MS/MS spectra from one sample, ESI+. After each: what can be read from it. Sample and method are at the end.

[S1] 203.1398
84.0814	999	C5H10N+
114.0665	194
126.0914	189	C7H12NO+
129.1024	716	C6H13N2O+
144.1020	231	C7H14NO2+
153.1024	88	C8H13N2O+
161.1287	64	C7H17N2O2+
171.1133	83	C8H15N2O2+
186.1124	188	C9H16NO3+
203.1390	758	C9H19N2O3+ precursor
Interpretation: C9H19N2O3+; most likely C9H18N2O3 as [M+H]+. No structure assigned. Class: Carboxylic acids and derivatives. Estimated probability 0.88. The spectrum may be mixed. Elutes at 710 s.
Ranked candidates for C9H18N2O3 [M+H]+: N(alpha)-acetyl-lysine methyl ester, COC(=O)C(CCCCN)NC(C)=O 47%; not listed 53%

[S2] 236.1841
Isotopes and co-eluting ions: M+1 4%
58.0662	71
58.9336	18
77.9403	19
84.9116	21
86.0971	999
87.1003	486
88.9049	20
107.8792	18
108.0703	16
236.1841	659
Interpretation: C14H23N2O+; most likely C14H22N2O as [M+H]+. No structure assigned. The selected precursor is its M+1 isotope peak. Estimated probability 0.92. Elutes at 794 s.

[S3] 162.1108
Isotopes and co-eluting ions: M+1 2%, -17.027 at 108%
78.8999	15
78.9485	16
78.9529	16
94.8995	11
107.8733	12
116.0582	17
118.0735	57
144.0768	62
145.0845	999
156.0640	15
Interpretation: Precursor loses NH3 to 145.0845. No formula scored well. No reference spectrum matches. Elutes at 1370 s.

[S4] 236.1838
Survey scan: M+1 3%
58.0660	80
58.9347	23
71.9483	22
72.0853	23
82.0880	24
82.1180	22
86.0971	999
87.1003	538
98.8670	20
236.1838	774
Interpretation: C14H23N2O+; most likely C14H22N2O as [M+H]+. No structure assigned. The selected precursor is its M+1 isotope peak. Estimated probability 0.92. Elutes at 960 s.

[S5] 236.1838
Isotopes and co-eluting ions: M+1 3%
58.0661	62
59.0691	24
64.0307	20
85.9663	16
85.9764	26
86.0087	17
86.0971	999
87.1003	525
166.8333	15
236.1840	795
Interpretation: C14H23N2O+; most likely C14H22N2O as [M+H]+. No structure assigned. The selected precursor is its M+1 isotope peak. Estimated probability 0.92. Elutes at 1640 s.

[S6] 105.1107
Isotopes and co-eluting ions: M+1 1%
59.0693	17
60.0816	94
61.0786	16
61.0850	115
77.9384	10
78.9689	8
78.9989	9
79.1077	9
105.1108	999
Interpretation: Precursor loses C2H6O to 59.0693. No formula scored well. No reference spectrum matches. Elutes at 926 s.

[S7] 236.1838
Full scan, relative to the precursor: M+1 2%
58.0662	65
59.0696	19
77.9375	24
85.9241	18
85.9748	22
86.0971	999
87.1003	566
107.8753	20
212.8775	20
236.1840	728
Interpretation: C14H23N2O+; most likely C14H22N2O as [M+H]+. No structure assigned. The selected precursor is its M+1 isotope peak. Estimated probability 0.92. Elutes at 1563 s.

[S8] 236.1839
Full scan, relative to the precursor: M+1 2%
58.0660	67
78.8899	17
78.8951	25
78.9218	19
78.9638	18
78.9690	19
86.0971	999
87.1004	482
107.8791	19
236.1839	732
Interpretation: C14H23N2O+; most likely C14H22N2O as [M+H]+. No structure assigned. The selected precursor is its M+1 isotope peak. Estimated probability 0.92. Elutes at 1744 s.

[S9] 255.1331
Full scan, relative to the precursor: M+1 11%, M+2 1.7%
56.0505	61	C3H6N+
67.0550	39
82.1177	12
84.0814	999	C5H10N+
85.8887	14
108.0449	148	C6H6NO+
126.0552	458	C6H8NO2+
130.0864	660	C6H12NO2+
210.1127	11
255.1338	850	C12H19N2O4+ precursor
Interpretation: C12H19N2O4+; most likely C12H18N2O4 as [M+H]+. No structure assigned. Class: Carboxylic acids and derivatives. Estimated probability 0.73. Elutes at 727 s.
Ranked candidates: NC(CCCC[n+]1cc(O)cc(CO)c1)C(=O)O as [M]+ 12%; Pyridosine, Cc1cc(=O)c(O)cn1CCCCC(N)C(=O)O as [M+H]+ 10%; Cc1c(O)c(=O)ccn1CCCCC(N)C(=O)O as [M+H]+ 4%; not listed 74%

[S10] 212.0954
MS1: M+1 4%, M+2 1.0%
58.0660	52	C3H8N+
59.0501	11	C3H7O+
72.0816	38	C4H10N+
88.0763	12	C4H10NO+
90.0920	31	C4H12NO+
123.0112	29	C3H7O3S+
168.0690	9	C5H14NO3S+
212.0953	999	C7H18NO4S+ precursor
Interpretation: Ion formula C7H18NO4S+; adduct and structure open. Estimated probability 1.00. Elutes at 634 s.
Ranked candidates for C7H17NO4S [M+H]+: C[N+](C)(CCO)CCCS(=O)(=O)[O-] 30%; not listed 70%

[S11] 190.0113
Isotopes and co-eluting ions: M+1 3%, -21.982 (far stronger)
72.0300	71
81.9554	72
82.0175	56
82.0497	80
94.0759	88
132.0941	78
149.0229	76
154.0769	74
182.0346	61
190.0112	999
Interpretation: Ion formula C7H5NNaO4+; adduct and structure open. Another ion of the same compound would help confirm this. Elutes at 750 s.

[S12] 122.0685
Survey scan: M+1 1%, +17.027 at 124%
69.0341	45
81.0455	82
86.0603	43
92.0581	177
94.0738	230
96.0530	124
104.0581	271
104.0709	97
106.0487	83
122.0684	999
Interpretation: Ion formula C8H9O+; adduct and structure open. The selected precursor is its M+1 isotope peak. Elutes at 982 s.

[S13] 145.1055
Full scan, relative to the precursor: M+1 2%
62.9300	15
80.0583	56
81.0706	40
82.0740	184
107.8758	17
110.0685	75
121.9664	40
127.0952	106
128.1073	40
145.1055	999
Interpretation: Precursor loses H2O to 127.0952, H2O + NH3 to 110.0685. No formula scored well. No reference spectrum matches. Elutes at 794 s.

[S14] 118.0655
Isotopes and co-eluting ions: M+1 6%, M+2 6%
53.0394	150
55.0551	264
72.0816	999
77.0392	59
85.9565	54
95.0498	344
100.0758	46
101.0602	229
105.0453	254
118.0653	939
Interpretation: Tentative composition C8H8N+. The call may need more than this one scan. Much of the strong signal is not assigned to this ion. Elutes at 1014 s.

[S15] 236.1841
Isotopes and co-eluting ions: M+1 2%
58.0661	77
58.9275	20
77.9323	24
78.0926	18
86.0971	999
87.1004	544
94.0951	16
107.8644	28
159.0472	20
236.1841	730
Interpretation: C14H23N2O+; most likely C14H22N2O as [M+H]+. No structure assigned. The selected precursor is its M+1 isotope peak. Estimated probability 0.92. Elutes at 871 s.

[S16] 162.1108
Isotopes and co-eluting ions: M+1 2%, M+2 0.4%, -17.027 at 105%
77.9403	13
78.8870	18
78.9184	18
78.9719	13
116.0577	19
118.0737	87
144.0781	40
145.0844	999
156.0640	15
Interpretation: Ion formula C10H13N2+; adduct and structure open. The selected precursor is its M+1 isotope peak. Elutes at 1293 s.

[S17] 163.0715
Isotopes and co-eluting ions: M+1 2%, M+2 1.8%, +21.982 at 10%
57.0706	13
60.0452	999	C2H6NO+
69.0343	20
85.0291	55	C4H5O2+
89.0601	18
107.8674	12
120.0656	13
145.0602	61	C5H9N2O3+
146.0810	57
163.0712	101	C5H11N2O4+ precursor
Interpretation: [M+H]+ of C5H10N2O4; probably Serylglycine, NC(CO)C(=O)NCC(=O)O or a near isomer. Estimated probability 0.71. Elutes at 609 s.
Ranked candidates for C5H10N2O4 [M+H]+: Serylglycine, NC(CO)C(=O)NCC(=O)O 71%; not listed 29%

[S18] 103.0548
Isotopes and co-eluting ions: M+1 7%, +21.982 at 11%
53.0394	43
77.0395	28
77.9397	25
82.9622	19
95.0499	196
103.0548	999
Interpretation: Ion formula C8H7+; adduct and structure open. Another ion of the same compound would help confirm this. Elutes at 1011 s.

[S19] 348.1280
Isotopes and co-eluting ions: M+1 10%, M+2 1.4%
109.0526	39	C6H7NO+•
110.0604	23	C6H8NO+
122.0603	204	C7H8NO+
138.0550	90	C7H8NO2+
150.0551	38	C8H8NO2+
168.0652	21	C8H10NO3+
300.1075	47	C13H18NO7+
312.1077	14	C14H18NO7+
330.1188	78	C14H20NO8+
348.1289	999	C14H22NO9+ precursor
Interpretation: Tentative composition C14H22NO9+. Estimated probability 0.62. Elutes at 696 s.
Ranked candidates for C14H21NO9 [M+H]+: OCC(O)C(O)c1ccc(OC2OC(CO)C(O)C(O)C2O)cn1 (in silico) 10%; not listed 90%

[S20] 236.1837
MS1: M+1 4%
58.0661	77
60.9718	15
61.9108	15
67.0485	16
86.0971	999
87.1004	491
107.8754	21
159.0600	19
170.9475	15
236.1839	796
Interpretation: C14H23N2O+; most likely C14H22N2O as [M+H]+. No structure assigned. The selected precursor is its M+1 isotope peak. Estimated probability 0.92. Elutes at 1176 s.

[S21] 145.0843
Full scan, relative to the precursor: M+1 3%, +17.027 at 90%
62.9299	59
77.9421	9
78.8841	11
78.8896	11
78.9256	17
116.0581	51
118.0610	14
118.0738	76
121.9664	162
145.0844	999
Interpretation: Tentative composition C10H10N+. The selected precursor is its M+1 isotope peak. Elutes at 1289 s.

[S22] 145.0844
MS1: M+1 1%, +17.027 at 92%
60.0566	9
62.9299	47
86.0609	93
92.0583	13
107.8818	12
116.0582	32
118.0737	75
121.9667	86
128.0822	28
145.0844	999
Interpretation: Tentative composition C10H10N+. The selected precursor is its M+1 isotope peak. Elutes at 1366 s.

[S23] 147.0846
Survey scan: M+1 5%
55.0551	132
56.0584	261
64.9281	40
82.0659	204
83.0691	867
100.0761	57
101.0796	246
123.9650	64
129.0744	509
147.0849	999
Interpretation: Ion formula C6H12NO3+; adduct and structure open. The selected precursor is its M+1 isotope peak. Elutes at 644 s.

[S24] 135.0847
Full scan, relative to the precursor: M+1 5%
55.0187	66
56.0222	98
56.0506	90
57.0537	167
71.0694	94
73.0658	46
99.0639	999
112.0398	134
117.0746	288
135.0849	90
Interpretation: Ion formula C5H12NO3+; adduct and structure open. The selected precursor is its M+1 isotope peak. Elutes at 755 s.

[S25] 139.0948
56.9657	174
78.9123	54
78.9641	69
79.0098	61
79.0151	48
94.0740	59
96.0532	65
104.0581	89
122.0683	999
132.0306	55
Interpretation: Ion formula C8H12NO+; adduct and structure open. The selected precursor is its M+1 isotope peak. The spectrum may be mixed. Elutes at 981 s.

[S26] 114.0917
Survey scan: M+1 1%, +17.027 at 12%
55.0553	11	C4H7+
58.9315	11
68.0505	10	C4H6N+
69.0707	63	C5H9+
77.9359	13
79.0551	89	C6H7+
96.0813	52	C6H10N+
114.0918	999	C6H12NO+ precursor
Interpretation: [M+H]+ of C6H11NO; probably Caprolactam, OC1=NCCCCC1 or a near isomer. Estimated probability 0.73. Elutes at 1007 s.
Ranked candidates for C6H11NO [M+H]+: Caprolactam, OC1=NCCCCC1 35%; Cyclohexanone oxime, ON=C1CCCCC1 7%; not listed 58%

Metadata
Organism: Homo sapiens
Instrument: Thermo Q Exactive HF hybrid Orbitrap
Study design: Global polar stool metabolomics in children at high risk of peanut allergy, comparing those who developed peanut allergy with those who stayed tolerant. Stool was sampled in infancy and again in mid-childhood from the same children.
Clinical group: not peanut allergic (tolerant)
Time: infancy
Material: feces
Run details: allergic infant: Tolerant infant; chromatography: HILIC; SeQuant ZIC-pHILIC (150 x 2.1 mm,5um)
Data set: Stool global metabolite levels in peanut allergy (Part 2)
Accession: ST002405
